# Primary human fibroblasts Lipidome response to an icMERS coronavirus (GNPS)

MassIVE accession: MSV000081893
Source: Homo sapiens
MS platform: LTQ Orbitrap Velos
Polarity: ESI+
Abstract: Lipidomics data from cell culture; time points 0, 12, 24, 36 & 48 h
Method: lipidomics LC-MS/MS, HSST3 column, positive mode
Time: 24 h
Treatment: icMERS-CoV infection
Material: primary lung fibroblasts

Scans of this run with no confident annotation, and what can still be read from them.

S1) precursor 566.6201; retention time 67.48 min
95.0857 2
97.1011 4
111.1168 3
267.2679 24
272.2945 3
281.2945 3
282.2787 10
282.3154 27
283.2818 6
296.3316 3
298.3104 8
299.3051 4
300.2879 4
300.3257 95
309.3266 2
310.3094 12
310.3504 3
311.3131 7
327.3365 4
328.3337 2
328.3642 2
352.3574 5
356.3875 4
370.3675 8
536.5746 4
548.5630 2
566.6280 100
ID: Candidate ion formulas, none certain: C38H80NO+ 0.32. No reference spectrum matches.

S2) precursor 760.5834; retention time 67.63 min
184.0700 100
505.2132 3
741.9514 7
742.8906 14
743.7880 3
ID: Composition C42H83NO8P+; not identified further.

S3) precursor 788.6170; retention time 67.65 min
184.0232 100 C7H6NO5+
185.0167 4
476.4837 2
515.5173 2
521.6204 4
523.5586 8
524.5134 2
531.5831 3
532.6009 3
543.5148 4
603.6918 15
647.7827 3
728.7566 2
769.8434 10
770.8591 21
771.7997 11
ID: Tentatively the lipid PC 36:1 (C44H86NO8P, [M+H]+). This scan alone may not settle the call.

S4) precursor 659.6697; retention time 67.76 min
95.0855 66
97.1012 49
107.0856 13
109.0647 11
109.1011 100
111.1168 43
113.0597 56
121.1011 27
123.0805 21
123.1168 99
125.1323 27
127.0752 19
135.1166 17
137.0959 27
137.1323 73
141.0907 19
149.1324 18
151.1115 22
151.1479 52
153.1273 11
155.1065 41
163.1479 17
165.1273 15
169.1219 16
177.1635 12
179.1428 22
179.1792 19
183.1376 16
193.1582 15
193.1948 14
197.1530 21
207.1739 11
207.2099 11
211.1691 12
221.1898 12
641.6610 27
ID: Neutral losses: H2O to 641.6610. Candidate ion formulas, none certain: C45H87O2+ 0.89. If C45H87O2+: main product ions: 641.6610 C45H85O+, 221.1898 C15H25O+, 211.1691 C13H23O2+, 207.2099 C15H27+, 207.1739 C14H23O+, 197.1530 C12H21O2+, 193.1948 C14H25+, 193.1582 C13H21O+, 183.1376 C11H19O2+, 179.1792 C13H23+, 179.1428 C12H19O+, 177.1635 C13H21+, 169.1219 C10H17O2+, 165.1273 C11H17O+, 163.1479 C12H19+, 155.1065 C9H15O2+, 153.1273 C10H17O+, 151.1479 C11H19+, 151.1115 C10H15O+, 149.1324 C11H17+, 141.0907 C8H13O2+, 137.1323 C10H17+, 137.0959 C9H13O+, 135.1166 C10H15+, 127.0752 C7H11O2+, 125.1323 C9H17+, 123.1168 C9H15+, 123.0805 C8H11O+, 121.1011 C9H13+, 113.0597 C6H9O2+, 111.1168 C8H15+, 109.1011 C8H13+, 109.0647 C7H9O+, 107.0856 C8H11+, 97.1012 C7H13+, 95.0855 C7H11+. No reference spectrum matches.

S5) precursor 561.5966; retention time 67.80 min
95.0855 25 C7H11+
97.1012 24 C7H13+
99.0804 8 C6H11O+
109.1011 39 C8H13+
111.1167 23 C8H15+
113.0960 5 C7H13O+
123.1167 45 C9H15+
125.1323 12 C9H17+
137.1322 24 C10H17+
141.1271 7 C9H17O+
151.1478 20 C11H19+
165.1635 16 C12H21+
169.1584 5 C11H21O+
179.1792 5 C13H23+
183.1741 6 C12H23O+
193.1947 5 C14H25+
197.1897 4 C13H25O+
207.2101 4 C15H27+
211.2053 6 C14H27O+
225.2205 4 C15H29O+
253.2518 5 C17H33O+
267.2681 5 C18H35O+
292.2995 5
295.2990 7 C20H39O+
306.3151 5
309.3140 5 C21H41O+
337.3450 5 C23H45O+
348.3619 4
351.3622 4 C24H47O+
379.3924 6 C26H51O+
391.4047 4
393.4087 4 C27H53O+
421.4402 5 C29H57O+
463.4868 4 C32H63O+ loss of C7H14
543.5936 4
561.5965 100 C39H77O+ precursor
ID: Best ion formula, uncertain: C39H77O+.
Candidates for C39H76O [M+H]+, with the chance of each: nonatriacont-30-en-2-one, CCCCCCCCC=CCCCCCCCCCCCCCCCCCCCCCCCCCCCC(C)=O (35%); something else (65%)

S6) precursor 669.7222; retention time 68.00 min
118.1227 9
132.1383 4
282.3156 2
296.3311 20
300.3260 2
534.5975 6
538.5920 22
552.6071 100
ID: Reads as inorganic or metal-containing ion. This scan alone may not settle the call.

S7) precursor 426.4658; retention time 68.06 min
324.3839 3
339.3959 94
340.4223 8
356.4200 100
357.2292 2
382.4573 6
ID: Composition C28H60NO+; not identified further. This scan alone may not settle the call.

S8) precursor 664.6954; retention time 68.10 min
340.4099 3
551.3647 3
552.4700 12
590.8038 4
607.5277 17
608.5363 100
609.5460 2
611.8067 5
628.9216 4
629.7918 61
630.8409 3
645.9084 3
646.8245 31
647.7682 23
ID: Composition C44H90NO2+; not identified further. This scan alone may not settle the call. Some main peaks are unassigned, so the spectrum may be mixed.

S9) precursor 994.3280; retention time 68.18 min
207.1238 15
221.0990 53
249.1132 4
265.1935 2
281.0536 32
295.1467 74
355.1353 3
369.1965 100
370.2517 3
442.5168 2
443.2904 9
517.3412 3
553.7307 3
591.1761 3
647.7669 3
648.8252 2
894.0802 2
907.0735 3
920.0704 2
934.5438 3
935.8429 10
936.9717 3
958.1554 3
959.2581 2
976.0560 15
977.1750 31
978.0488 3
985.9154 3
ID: Reads as siloxane background ion. This scan alone may not settle the call.

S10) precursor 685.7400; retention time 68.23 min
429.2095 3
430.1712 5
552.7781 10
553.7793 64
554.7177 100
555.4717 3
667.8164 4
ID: Reads as inorganic or metal-containing ion. This scan alone may not settle the call.

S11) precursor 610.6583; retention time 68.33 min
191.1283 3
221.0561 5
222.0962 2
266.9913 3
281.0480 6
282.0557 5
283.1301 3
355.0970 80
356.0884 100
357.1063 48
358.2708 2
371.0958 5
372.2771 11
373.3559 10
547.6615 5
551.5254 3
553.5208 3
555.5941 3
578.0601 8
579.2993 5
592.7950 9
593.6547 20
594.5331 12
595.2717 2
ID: Reads as siloxane background ion. This scan alone may not settle the call.

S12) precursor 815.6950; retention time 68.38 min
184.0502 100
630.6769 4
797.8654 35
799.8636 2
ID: C47H96N2O6P+; most likely C47H95N2O6P as [M+H]+. No structure assigned. This scan alone may not settle the call.

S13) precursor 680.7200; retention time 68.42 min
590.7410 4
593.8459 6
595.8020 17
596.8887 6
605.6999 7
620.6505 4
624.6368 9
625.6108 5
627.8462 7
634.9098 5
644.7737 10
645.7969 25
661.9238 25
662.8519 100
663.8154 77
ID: Reads as inorganic or metal-containing ion.

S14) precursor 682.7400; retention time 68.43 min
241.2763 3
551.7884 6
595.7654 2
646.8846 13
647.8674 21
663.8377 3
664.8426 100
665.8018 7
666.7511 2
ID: Reads as inorganic or metal-containing ion. This scan alone may not settle the call.

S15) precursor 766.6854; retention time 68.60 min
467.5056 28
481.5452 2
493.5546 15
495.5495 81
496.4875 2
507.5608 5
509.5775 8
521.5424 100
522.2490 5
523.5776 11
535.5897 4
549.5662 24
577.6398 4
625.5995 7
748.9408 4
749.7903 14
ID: Composition C47H92NO6+; not identified further. This scan alone may not settle the call.

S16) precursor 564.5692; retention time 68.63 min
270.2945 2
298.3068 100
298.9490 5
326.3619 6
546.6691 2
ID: Best ion formula, uncertain: C37H74NO2+. This scan alone may not settle the call. Some main peaks are unassigned, so the spectrum may be mixed.
